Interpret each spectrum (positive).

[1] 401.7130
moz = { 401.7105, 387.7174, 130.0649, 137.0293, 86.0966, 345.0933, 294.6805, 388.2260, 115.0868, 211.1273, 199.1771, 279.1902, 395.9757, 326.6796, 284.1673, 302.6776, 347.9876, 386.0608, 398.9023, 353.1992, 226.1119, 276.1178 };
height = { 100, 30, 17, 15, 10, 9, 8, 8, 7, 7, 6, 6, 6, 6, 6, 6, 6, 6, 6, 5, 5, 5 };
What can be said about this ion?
Losses from the precursor: C2H5NO2 to 326.6796. Small ions: 130.0649 C9H8N+, 115.0868 C5H11N2O+, 86.0966 C5H12N+. Possible markers: 130.0649 (indole methylene), 86.0966 (leucine or isoleucine immonium). Retention time: 4.7 min.

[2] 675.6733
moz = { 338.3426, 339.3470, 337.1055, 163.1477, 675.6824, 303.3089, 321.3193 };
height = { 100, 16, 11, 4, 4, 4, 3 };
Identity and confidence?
Tentatively the lipid FA 22:1 amide (C22H43NO, [2M+H]+). This ion alone may not settle the call. (p = 0.56). Retention time: 11.4 min.
Annotated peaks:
m/z 163.1477 C12H19+
m/z 338.3426 C22H44NO+
m/z 675.6824 C44H87N2O2+ (precursor)

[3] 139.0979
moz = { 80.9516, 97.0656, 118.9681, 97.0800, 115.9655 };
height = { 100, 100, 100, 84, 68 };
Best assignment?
Tentative composition C6H11N4+. Retention time: 13.3 min.

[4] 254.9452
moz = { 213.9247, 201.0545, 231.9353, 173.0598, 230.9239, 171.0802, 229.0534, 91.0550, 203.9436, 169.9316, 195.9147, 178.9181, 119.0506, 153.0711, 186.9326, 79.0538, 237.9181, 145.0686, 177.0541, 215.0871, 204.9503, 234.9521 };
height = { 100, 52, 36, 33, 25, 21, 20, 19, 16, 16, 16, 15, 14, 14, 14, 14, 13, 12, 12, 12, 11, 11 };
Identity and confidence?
Losses from the precursor: NH3 to 237.9181. Retention time: 15.0 min.

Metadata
Organism: Citrus sinensis
Acquired on: maXis 4G
Preparation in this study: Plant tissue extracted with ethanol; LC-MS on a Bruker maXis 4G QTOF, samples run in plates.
Sample: health: Survivor; hlb disease rating: 2.5; material: Budwood; genotype: rootstock: Sour Orange; strain: Parson Brown
Data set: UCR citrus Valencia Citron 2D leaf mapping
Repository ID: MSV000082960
